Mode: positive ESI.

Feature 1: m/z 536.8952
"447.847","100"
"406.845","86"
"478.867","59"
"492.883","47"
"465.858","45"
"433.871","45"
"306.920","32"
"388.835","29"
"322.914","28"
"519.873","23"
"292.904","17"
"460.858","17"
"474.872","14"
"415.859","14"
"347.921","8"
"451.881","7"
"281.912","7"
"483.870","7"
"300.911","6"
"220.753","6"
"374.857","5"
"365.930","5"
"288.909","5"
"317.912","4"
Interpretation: Likely inorganic or metal-containing ion. Confidence 0.80.

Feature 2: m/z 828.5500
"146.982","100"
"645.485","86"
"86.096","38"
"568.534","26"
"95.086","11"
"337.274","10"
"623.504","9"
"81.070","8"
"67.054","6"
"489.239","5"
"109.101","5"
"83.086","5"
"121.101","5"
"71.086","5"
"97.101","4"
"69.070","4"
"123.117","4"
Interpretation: Ion C46H80NNaO8P+, likely [M+Na]+ of C46H80NO8P; structure open. Likely class: Glycerophospholipids. Confidence 0.86.
Peak assignments: m/z 623.504 C41H67O4+ | m/z 489.239 C25H39NaO6P+ | m/z 337.274 C21H37O3+ | m/z 146.982 C2H5NaO4P+ | m/z 123.117 C9H15+ | m/z 121.101 C9H13+ | m/z 109.101 C8H13+ | m/z 97.101 C7H13+ | m/z 95.086 C7H11+ | m/z 86.096 C5H12N+ | m/z 83.086 C6H11+ | m/z 81.070 C6H9+ | m/z 71.086 C5H11+ | m/z 69.070 C5H9+ | m/z 67.054 C5H7+

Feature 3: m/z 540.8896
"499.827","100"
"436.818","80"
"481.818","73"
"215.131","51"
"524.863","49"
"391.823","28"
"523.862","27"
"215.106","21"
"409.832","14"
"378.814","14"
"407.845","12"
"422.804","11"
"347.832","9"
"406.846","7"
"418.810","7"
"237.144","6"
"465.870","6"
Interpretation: Likely inorganic or metal-containing ion. Confidence 0.80.

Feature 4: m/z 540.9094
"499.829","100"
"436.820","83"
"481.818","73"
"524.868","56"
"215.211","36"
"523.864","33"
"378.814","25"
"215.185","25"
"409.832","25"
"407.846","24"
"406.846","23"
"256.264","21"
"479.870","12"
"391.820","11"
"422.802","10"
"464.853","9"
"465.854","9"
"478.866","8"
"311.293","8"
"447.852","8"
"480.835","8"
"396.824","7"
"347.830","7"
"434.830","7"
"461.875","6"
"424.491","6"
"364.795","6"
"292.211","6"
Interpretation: Likely inorganic or metal-containing ion. Confidence 0.65.

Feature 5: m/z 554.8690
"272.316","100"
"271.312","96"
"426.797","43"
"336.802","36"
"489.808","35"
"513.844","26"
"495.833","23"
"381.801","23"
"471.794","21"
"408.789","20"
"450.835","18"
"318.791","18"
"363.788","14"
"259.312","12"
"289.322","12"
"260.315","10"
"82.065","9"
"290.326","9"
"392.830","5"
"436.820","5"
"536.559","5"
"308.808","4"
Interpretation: Likely inorganic or metal-containing ion. Confidence 0.65.

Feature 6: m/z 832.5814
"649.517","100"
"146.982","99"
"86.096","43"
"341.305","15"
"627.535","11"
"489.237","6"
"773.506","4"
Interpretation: Ion C46H84NNaO8P+, likely [M+Na]+ of C46H84NO8P; structure open. Likely class: Glycerophospholipids. Confidence 0.83.
Peak assignments: m/z 627.535 C41H71O4+ | m/z 489.237 C25H39NaO6P+ | m/z 341.305 C21H41O3+ | m/z 146.982 C2H5NaO4P+ | m/z 86.096 C5H12N+

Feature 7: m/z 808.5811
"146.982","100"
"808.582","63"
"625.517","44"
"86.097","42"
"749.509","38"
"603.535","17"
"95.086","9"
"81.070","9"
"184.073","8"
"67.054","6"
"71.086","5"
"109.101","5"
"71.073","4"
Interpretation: Ion C44H84NNaO8P+, likely [M+Na]+ of C44H84NO8P; structure open. Confidence 0.72.
Peak assignments: m/z 808.582 C44H84NNaO8P+ (precursor) | m/z 749.509 C41H75NaO8P+ | m/z 603.535 C39H71O4+ | m/z 146.982 C2H5NaO4P+ | m/z 109.101 C8H13+ | m/z 95.086 C7H11+ | m/z 86.097 C5H12N+ | m/z 81.070 C6H9+ | m/z 71.086 C5H11+ | m/z 67.054 C5H7+

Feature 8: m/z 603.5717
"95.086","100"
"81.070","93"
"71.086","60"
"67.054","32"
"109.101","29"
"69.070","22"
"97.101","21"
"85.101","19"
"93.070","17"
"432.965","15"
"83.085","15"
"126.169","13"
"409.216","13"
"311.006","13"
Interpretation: Fragments with one fitting formula: 109.101 C8H13+, 97.101 C7H13+, 93.070 C7H9+, 85.101 C6H13+, 83.085 C6H11+, 81.070 C6H9+, 71.086 C5H11+, 69.070 C5H9+, 67.054 C5H7+.
